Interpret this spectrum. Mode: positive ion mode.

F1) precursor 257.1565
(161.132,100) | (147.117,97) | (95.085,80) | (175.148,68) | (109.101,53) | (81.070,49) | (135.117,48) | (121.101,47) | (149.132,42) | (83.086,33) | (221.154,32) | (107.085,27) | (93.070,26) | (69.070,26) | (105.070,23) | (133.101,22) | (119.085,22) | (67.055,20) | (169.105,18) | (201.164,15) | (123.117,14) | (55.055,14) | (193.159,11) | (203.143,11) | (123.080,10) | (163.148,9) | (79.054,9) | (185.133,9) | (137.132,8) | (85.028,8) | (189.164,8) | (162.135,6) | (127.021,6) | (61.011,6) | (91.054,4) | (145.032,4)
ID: Best ion formula, uncertain: C14H25O2S+. It comes off at 269 s.

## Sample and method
Organism or sample type: Homo sapiens
MS platform: Q Exactive
Study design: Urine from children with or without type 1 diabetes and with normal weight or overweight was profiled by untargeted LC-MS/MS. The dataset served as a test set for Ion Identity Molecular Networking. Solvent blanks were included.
Method: C18 RP-UHPLC, positive mode, Q Exactive
Material: urine
Clinical group: type 1 diabetes, overweight
Title: IIN - Seed Urine Data
Tags: Urine, Diabetes, Human
Accession: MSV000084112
